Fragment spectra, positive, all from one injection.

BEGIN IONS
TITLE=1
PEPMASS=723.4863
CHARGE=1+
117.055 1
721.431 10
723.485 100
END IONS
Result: Ion formula C35H72NaO13+; adduct and structure open. Another ion of the same compound would help confirm this. tR 9.7 min.

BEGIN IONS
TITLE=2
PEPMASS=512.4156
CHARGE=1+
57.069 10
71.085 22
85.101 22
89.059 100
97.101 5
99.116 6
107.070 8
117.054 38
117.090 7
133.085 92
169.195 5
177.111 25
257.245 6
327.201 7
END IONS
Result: [M+NH4]+ of C26H54O8; a weak lead is Dodecylheptaglycol, CCCCCCCCCCCCOCCOCCOCCOCCOCCOCCOCCO or something close to it. Class: Organooxygen compounds. tR 9.7 min.
Peak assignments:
- m/z 327.201 C14H31O8+
- m/z 257.245 C16H33O2+
- m/z 177.111 C8H17O4+
- m/z 169.195 C12H25+
- m/z 133.085 C6H13O3+
- m/z 117.090 C6H13O2+
- m/z 117.054 C5H9O3+
- m/z 107.070 C4H11O3+
- m/z 99.116 C7H15+
- m/z 97.101 C7H13+
- m/z 89.059 C4H9O2+
- m/z 85.101 C6H13+
- m/z 71.085 C5H11+
- m/z 57.069 C4H9+
Candidates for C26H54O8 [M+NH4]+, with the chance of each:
- Dodecylheptaglycol, CCCCCCCCCCCCOCCOCCOCCOCCOCCOCCOCCO (0.68)
- something else (0.32)

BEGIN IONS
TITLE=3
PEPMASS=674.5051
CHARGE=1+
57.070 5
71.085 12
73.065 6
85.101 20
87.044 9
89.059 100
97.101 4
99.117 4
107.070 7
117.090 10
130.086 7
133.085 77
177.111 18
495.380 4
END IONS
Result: [M+NH4]+ of C33H68O12; a weak lead is CCCCCCCCCCCOCCOCCOCCOCCOCCOCCOCCOCCOCCOCCOCCO or something close to it. Class: Organooxygen compounds. tR 9.7 min.
Peak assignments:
- m/z 177.111 C8H17O4+
- m/z 133.085 C6H13O3+
- m/z 117.090 C6H13O2+
- m/z 107.070 C4H11O3+
- m/z 97.101 C7H13+
- m/z 89.059 C4H9O2+
- m/z 87.044 C4H7O2+
- m/z 85.101 C6H13+
- m/z 73.065 C4H9O+
- m/z 71.085 C5H11+
- m/z 57.070 C4H9+
Candidates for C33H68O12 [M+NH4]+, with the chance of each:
- CCCCCCCCCCCOCCOCCOCCOCCOCCOCCOCCOCCOCCOCCOCCO (0.65)
- something else (0.35)

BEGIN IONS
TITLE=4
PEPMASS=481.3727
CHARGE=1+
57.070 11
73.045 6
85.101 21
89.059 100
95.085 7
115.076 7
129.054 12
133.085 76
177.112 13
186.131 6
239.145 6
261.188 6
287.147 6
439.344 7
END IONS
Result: C25H53O8+; most likely C25H52O8 as [M+H]+. No structure assigned. Class: Organooxygen compounds. A better scan would help confirm this. tR 9.8 min.
Peak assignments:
- m/z 177.112 C8H17O4+
- m/z 133.085 C6H13O3+
- m/z 129.054 C6H9O3+
- m/z 115.076 C6H11O2+
- m/z 95.085 C7H11+
- m/z 89.059 C4H9O2+
- m/z 85.101 C6H13+
- m/z 57.070 C4H9+
Candidates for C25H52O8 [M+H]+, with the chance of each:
- CCCCCCCCCCCOCCOCCOCCOCCOCCOCCOCCO (0.30)
- something else (0.70)

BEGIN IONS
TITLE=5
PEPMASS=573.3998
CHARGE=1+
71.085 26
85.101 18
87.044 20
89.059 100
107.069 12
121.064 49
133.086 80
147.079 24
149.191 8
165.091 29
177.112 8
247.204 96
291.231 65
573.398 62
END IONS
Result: [M+H]+ of C31H56O9; a weak lead is CCCCCCCCCc1ccc(OCCOCCOCCOCCOCCOCCOCCOCCO)cc1 or something close to it. Class: Phenol ethers. tR 9.9 min.
Peak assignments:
- m/z 573.398 precursor
- m/z 291.231 C19H31O2+
- m/z 247.204 C17H27O+
- m/z 165.091 C10H13O2+
- m/z 147.079 C10H11O+
- m/z 121.064 C8H9O+
- m/z 107.069 C4H11O3+
- m/z 87.044 C4H7O2+
- m/z 85.101 C6H13+
- m/z 71.085 C5H11+
Candidates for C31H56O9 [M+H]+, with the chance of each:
- CCCCCCCCCc1ccc(OCCOCCOCCOCCOCCOCCOCCOCCO)cc1 (0.36)
- CCCCCCC(C)(C)c1ccc(OCCOCCOCCOCCOCCOCCOCCOCCO)cc1 (0.04)
- CCCCC(CCCC)c1ccc(OCCOCCOCCOCCOCCOCCOCCOCCO)cc1 (0.03)
- something else (0.57)

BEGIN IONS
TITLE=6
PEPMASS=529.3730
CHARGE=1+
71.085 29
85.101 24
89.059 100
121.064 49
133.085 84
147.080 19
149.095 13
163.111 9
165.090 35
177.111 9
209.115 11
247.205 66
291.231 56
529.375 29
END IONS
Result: C29H53O8+; most likely C29H52O8 as [M+H]+. No structure assigned. tR 9.9 min.
Peak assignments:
- m/z 529.375 precursor
- m/z 291.231 C19H31O2+
- m/z 247.205 C17H27O+
- m/z 209.115 C12H17O3+
- m/z 165.090 C10H13O2+
- m/z 163.111 C11H15O+
- m/z 149.095 C10H13O+
- m/z 147.080 C10H11O+
- m/z 121.064 C8H9O+
- m/z 85.101 C6H13+
- m/z 71.085 C5H11+
Candidates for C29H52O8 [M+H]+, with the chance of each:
- CCCCCCCCCc1ccc(OCCOCCOCCOCCOCCOCCOCCO)cc1 (0.22)
- CCCCCCC(C)(C)c1ccc(OCCOCCOCCOCCOCCOCCOCCO)cc1 (0.15)
- something else (0.63)

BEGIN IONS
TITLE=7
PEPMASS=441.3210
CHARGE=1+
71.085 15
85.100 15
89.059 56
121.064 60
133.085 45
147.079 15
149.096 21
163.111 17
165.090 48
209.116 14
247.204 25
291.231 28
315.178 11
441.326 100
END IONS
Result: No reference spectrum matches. Candidate ion formulas, none certain: C25H45O6+, score 0.85. Top candidate: [M+H]+ of C25H44O6. Assuming C25H45O6+: main product ions: 315.178 C16H27O6+, 291.231 C19H31O2+, 247.204 C17H27O+, 209.116 C12H17O3+, 165.090 C10H13O2+, 163.111 C11H15O+, 149.096 C10H13O+, 147.079 C10H11O+, 121.064 C8H9O+, 85.100 C6H13+, 71.085 C5H11+. tR 10.0 min.

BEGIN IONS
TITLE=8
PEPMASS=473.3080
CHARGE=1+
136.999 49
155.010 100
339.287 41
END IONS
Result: [M+Na]+ of C23H46O8; a weak lead is CCCCCCCCCCOCCOCCOCCOCCOCCOCC(=O)OC or something close to it. Class: Carboxylic acids and derivatives. Another ion of the same compound would help confirm this. tR 10.0 min.
Peak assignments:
- m/z 339.287 C21H39O3+

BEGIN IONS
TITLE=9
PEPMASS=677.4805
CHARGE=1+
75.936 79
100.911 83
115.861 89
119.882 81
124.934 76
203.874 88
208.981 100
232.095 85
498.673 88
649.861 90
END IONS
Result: Ion formula C34H70NaO11+; adduct and structure open. Another ion of the same compound would help confirm this. Some main peaks are unassigned, so the spectrum may be mixed. tR 10.2 min.

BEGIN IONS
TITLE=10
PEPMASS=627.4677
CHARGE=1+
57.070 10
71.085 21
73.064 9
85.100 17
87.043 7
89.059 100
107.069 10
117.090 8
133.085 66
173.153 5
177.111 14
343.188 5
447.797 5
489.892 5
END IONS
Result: [M+H]+ of C32H66O11; a weak lead is CCCCCCCCCCCCOCCOCCOCCOCCOCCOCCOCCOCCOCCOCCO or something close to it. Class: Organooxygen compounds. tR 10.3 min.
Peak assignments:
- m/z 177.111 C8H17O4+
- m/z 173.153 C10H21O2+
- m/z 133.085 C6H13O3+
- m/z 117.090 C6H13O2+
- m/z 107.069 C4H11O3+
- m/z 89.059 C4H9O2+
- m/z 87.043 C4H7O2+
- m/z 85.100 C6H13+
- m/z 73.064 C4H9O+
- m/z 71.085 C5H11+
- m/z 57.070 C4H9+
Candidates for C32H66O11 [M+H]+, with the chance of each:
- CCCCCCCCCCCCOCCOCCOCCOCCOCCOCCOCCOCCOCCOCCO (0.49)
- something else (0.51)

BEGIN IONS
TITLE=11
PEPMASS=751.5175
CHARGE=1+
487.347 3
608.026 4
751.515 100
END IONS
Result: Ion formula C37H76NaO13+; adduct and structure open. Another ion of the same compound would help confirm this. tR 10.3 min.

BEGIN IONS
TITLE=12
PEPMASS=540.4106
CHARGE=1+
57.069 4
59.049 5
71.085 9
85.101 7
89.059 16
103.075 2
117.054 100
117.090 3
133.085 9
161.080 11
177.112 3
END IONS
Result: [M+NH4]+ of C27H54O9; probably CCCCCCCCCCCCOCCOCCOCCOCCOCCOCCOCC(=O)OC or a near isomer. Class: Carboxylic acids and derivatives. tR 10.5 min.
Peak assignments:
- m/z 161.080 C7H13O4+
- m/z 133.085 C6H13O3+
- m/z 117.054 C5H9O3+
- m/z 89.059 C4H9O2+
- m/z 85.101 C6H13+
- m/z 71.085 C5H11+
- m/z 59.049 C3H7O+
Candidates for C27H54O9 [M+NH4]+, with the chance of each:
- CCCCCCCCCCCCOCCOCCOCCOCCOCCOCCOCC(=O)OC (0.75)
- something else (0.25)

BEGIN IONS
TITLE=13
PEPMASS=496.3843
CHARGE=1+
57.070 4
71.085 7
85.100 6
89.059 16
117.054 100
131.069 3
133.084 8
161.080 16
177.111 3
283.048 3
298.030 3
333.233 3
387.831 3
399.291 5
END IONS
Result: [M+NH4]+ of C25H50O8; probably CCCCCCCCCCCCOCCOCCOCCOCCOCCOCC(=O)OC or a near isomer. Class: Carboxylic acids and derivatives. tR 10.5 min.
Peak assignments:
- m/z 161.080 C7H13O4+
- m/z 133.084 C6H13O3+
- m/z 117.054 C5H9O3+
- m/z 89.059 C4H9O2+
- m/z 85.100 C6H13+
- m/z 71.085 C5H11+
- m/z 57.070 C4H9+
Candidates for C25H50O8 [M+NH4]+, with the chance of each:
- CCCCCCCCCCCCOCCOCCOCCOCCOCCOCC(=O)OC (0.71)
- something else (0.29)

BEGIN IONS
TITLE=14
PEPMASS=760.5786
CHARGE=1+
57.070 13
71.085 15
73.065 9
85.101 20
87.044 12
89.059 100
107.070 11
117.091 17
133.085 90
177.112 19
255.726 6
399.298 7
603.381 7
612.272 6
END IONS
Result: C38H82NO13+; most likely C38H78O13 as [M+NH4]+. No structure assigned. tR 10.6 min.
Peak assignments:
- m/z 177.112 C8H17O4+
- m/z 133.085 C6H13O3+
- m/z 117.091 C6H13O2+
- m/z 107.070 C4H11O3+
- m/z 89.059 C4H9O2+
- m/z 87.044 C4H7O2+
- m/z 85.101 C6H13+
- m/z 73.065 C4H9O+
- m/z 71.085 C5H11+
- m/z 57.070 C4H9+
Candidates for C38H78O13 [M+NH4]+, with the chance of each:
- CCCCCCCCCCCCCCOCCOCCOCCOCCOCCOCCOCCOCCOCCOCCOCCOCCO (0.43)
- CCCCCCCCOCCOCCOCCOCCOCCOCCOCCOCCOCCOCCOCCOCCOCCCCCC (0.03)
- something else (0.54)

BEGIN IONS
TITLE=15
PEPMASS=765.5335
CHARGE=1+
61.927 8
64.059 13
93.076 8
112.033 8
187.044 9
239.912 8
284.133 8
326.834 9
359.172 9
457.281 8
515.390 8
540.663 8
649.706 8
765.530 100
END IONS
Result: Tentative composition C38H78NaO13+. Another ion of the same compound would help confirm this. tR 10.6 min.

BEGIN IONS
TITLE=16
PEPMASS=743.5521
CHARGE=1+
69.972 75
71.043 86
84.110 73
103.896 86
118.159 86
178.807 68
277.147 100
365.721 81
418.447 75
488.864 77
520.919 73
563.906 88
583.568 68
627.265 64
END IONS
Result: Tentative composition C38H79O13+. Another ion of the same compound would help confirm this. tR 10.6 min.

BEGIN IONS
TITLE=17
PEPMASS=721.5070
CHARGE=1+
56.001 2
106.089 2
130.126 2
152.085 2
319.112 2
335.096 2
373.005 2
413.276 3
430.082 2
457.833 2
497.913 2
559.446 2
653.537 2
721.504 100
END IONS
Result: Tentative composition C36H74NaO12+. Another ion of the same compound would help confirm this. tR 10.6 min.

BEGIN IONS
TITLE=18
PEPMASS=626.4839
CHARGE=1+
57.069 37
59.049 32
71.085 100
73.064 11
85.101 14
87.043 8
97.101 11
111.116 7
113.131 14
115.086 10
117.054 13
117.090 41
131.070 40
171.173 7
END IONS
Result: C32H68NO10+; most likely C32H64O10 as [M+NH4]+. No structure assigned. tR 11.0 min.
Peak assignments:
- m/z 171.173 C11H23O+
- m/z 131.070 C6H11O3+
- m/z 117.090 C6H13O2+
- m/z 117.054 C5H9O3+
- m/z 113.131 C8H17+
- m/z 111.116 C8H15+
- m/z 97.101 C7H13+
- m/z 87.043 C4H7O2+
- m/z 85.101 C6H13+
- m/z 73.064 C4H9O+
- m/z 71.085 C5H11+
- m/z 59.049 C3H7O+
- m/z 57.069 C4H9+

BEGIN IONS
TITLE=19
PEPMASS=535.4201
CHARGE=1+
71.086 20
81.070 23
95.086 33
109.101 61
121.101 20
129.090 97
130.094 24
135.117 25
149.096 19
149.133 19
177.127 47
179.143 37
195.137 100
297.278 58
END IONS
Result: Tentative composition C29H59O8+. Another ion of the same compound would help confirm this. tR 11.0 min.
Peak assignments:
- m/z 297.278 C19H37O2+
- m/z 195.137 C12H19O2+
- m/z 179.143 C12H19O+
- m/z 177.127 C12H17O+
- m/z 149.133 C11H17+
- m/z 149.096 C10H13O+
- m/z 135.117 C10H15+
- m/z 129.090 C7H13O2+
- m/z 121.101 C9H13+
- m/z 109.101 C8H13+
- m/z 95.086 C7H11+
- m/z 81.070 C6H9+
- m/z 71.086 C5H11+

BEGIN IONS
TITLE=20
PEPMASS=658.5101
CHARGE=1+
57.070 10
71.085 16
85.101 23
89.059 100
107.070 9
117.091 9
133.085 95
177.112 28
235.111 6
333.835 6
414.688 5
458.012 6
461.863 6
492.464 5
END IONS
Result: C33H72NO11+; most likely C33H68O11 as [M+NH4]+. No structure assigned. Class: Organooxygen compounds. tR 11.6 min.
Peak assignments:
- m/z 235.111 C17H15O+
- m/z 177.112 C8H17O4+
- m/z 133.085 C6H13O3+
- m/z 117.091 C6H13O2+
- m/z 107.070 C4H11O3+
- m/z 89.059 C4H9O2+
- m/z 85.101 C6H13+
- m/z 71.085 C5H11+
- m/z 57.070 C4H9+
Candidates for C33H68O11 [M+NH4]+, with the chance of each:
- C13-Alcohol-10-ethoxylate, CCCCCCCCCCCCCOCCOCCOCCOCCOCCOCCOCCOCCOCCOCCO (0.22)
- CCCCCCCCCCCC(C)OCCOCCOCCOCCOCCOCCOCCOCCOCCOCCO (0.20)
- CC(C)CCCCCCCCCCOCCOCCOCCOCCOCCOCCOCCOCCOCCOCCO (0.05)
- something else (0.53)

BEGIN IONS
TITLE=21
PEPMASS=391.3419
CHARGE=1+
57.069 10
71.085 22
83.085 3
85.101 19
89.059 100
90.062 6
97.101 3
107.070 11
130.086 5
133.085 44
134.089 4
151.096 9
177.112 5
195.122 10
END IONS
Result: [M+H]+ of C22H46O5; a weak lead is 2-[2-[2-(2-tetradecoxyethoxy)ethoxy]ethoxy]ethanol, CCCCCCCCCCCCCCOCCOCCOCCOCCO or something close to it. Class: Organooxygen compounds. tR 12.0 min.
Peak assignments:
- m/z 195.122 C8H19O5+
- m/z 151.096 C6H15O4+
- m/z 107.070 C4H11O3+
- m/z 85.101 C6H13+
- m/z 71.085 C5H11+
- m/z 57.069 C4H9+
Candidates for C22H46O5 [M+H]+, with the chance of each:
- 2-[2-[2-(2-tetradecoxyethoxy)ethoxy]ethoxy]ethanol, CCCCCCCCCCCCCCOCCOCCOCCOCCO (0.64)
- something else (0.36)

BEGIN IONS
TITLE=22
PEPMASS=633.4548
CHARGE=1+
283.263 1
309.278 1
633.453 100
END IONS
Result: Tentative composition C32H66NaO10+. Another ion of the same compound would help confirm this. tR 12.0 min.
Peak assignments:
- m/z 633.453 precursor
- m/z 309.278 C20H37O2+
- m/z 283.263 C18H35O2+

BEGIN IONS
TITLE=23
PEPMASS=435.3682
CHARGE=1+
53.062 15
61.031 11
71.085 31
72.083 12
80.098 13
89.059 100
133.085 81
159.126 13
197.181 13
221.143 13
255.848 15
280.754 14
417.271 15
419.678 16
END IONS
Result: C24H51O6+; most likely C24H50O6 as [M+H]+. No structure assigned. tR 12.1 min.
Peak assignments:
- m/z 71.085 C5H11+
Candidates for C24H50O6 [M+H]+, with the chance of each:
- CCCCCCCCCCCCCCOCCOCCOCCOCCOCCO (0.44)
- CCCCCCCOCCOCCOCCOCCOCCOCCCCCCC (0.08)
- 3-[2-(2-hexadecylperoxyethoxy)ethoxy]-2-methoxypropan-1-ol, CCCCCCCCCCCCCCCCOOCCOCCOCC(CO)OC (0.03)
- something else (0.45)

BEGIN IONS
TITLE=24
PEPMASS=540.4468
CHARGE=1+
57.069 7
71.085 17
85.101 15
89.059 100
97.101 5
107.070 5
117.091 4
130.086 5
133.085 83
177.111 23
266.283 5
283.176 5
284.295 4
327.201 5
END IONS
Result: [M+NH4]+ of C28H58O8; a weak lead is CCCCCCCCCCCCCCOCCOCCOCCOCCOCCOCCOCCO or something close to it. Class: Organooxygen compounds. tR 12.1 min.
Peak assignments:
- m/z 266.283 C18H36N+
- m/z 117.091 C6H13O2+
- m/z 107.070 C4H11O3+
- m/z 97.101 C7H13+
- m/z 85.101 C6H13+
- m/z 71.085 C5H11+
- m/z 57.069 C4H9+
Candidates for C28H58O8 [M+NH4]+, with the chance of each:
- CCCCCCCCCCCCCCOCCOCCOCCOCCOCCOCCOCCO (0.33)
- something else (0.67)

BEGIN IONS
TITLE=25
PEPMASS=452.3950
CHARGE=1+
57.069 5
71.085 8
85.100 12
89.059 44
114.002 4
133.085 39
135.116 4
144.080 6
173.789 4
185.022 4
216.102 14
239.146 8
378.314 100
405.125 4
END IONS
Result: Tentative composition C24H54NO6+. The call may need more than this one scan. tR 12.1 min.

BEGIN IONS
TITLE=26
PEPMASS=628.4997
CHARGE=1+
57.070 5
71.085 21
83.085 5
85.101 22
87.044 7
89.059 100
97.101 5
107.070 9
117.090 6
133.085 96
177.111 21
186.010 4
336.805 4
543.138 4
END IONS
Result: C32H70NO10+; most likely C32H66O10 as [M+NH4]+. No structure assigned. Class: Organooxygen compounds. tR 12.3 min.
Peak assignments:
- m/z 177.111 C8H17O4+
- m/z 133.085 C6H13O3+
- m/z 117.090 C6H13O2+
- m/z 107.070 C4H11O3+
- m/z 97.101 C7H13+
- m/z 89.059 C4H9O2+
- m/z 87.044 C4H7O2+
- m/z 85.101 C6H13+
- m/z 83.085 C6H11+
- m/z 71.085 C5H11+
- m/z 57.070 C4H9+
Candidates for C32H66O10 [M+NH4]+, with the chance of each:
- CCCCCCCCCCCCCCOCCOCCOCCOCCOCCOCCOCCOCCOCCO (0.30)
- something else (0.70)

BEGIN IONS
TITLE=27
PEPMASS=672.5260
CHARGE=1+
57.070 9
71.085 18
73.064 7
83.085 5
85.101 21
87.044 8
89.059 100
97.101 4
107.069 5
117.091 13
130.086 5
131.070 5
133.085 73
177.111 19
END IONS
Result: [M+NH4]+ of C34H70O11; a weak lead is CCCCCCCCCCCCCCOCCOCCOCCOCCOCCOCCOCCOCCOCCOCCO or something close to it. Class: Organooxygen compounds. tR 12.3 min.
Peak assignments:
- m/z 177.111 C8H17O4+
- m/z 133.085 C6H13O3+
- m/z 131.070 C6H11O3+
- m/z 117.091 C6H13O2+
- m/z 107.069 C4H11O3+
- m/z 97.101 C7H13+
- m/z 89.059 C4H9O2+
- m/z 87.044 C4H7O2+
- m/z 85.101 C6H13+
- m/z 83.085 C6H11+
- m/z 73.064 C4H9O+
- m/z 71.085 C5H11+
- m/z 57.070 C4H9+
Candidates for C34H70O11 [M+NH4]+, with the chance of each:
- CCCCCCCCCCCCCCOCCOCCOCCOCCOCCOCCOCCOCCOCCOCCO (0.35)
- something else (0.65)

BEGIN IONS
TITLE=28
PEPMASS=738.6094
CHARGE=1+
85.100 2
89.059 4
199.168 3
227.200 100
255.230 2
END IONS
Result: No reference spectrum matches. Candidate ion formulas, none certain: C40H84NO10+, score 0.69. tR 12.8 min.

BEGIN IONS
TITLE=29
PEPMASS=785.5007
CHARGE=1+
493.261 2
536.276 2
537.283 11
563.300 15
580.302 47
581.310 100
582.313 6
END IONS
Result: C50H65N4O4+; most likely C50H64N4O4 as [M+H]+. No structure assigned. Class: Tetrapyrroles and derivatives. tR 12.9 min.
Peak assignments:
- m/z 581.310 C35H41N4O4+
- m/z 580.302 C35H40N4O4+•
- m/z 563.300 C35H39N4O3+
- m/z 537.283 C33H37N4O3+
Candidates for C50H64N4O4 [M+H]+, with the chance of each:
- CCCC1=C(C)c2cc3nc(cc4[nH]c(c5c6[nH]c(cc1n2)c(CC)c6C(O)=C5)C(CCC(=O)OCC=C(C)CCC=C(C)CCC=C(C)C)C4C)C(C)=C3C(C)O (0.26)
- CCC1=C(C)c2cc3[nH]c(c(C)c4nc(c5c6[nH]c(cc1n2)c(CC)c6C(=O)C5)C(CCC(=O)OCC=C(C)CCC=C(C)CCC=C(C)C)C4C)c(C)c3C(C)O (0.24)
- CC(C)=CCCC(C)=CCCC(C)=CCOC(=O)CCC1c2nc(cc3[nH]c(cc4nc(cc5[nH]c6c2CC(=O)c6c5C)C(CC(C)C)=C4C)c(C(C)O)c3C)C1C (0.07)
- something else (0.43)

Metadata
Source given for the study: environmental samples
MS platform: LTQ Orbitrap Elite
Material: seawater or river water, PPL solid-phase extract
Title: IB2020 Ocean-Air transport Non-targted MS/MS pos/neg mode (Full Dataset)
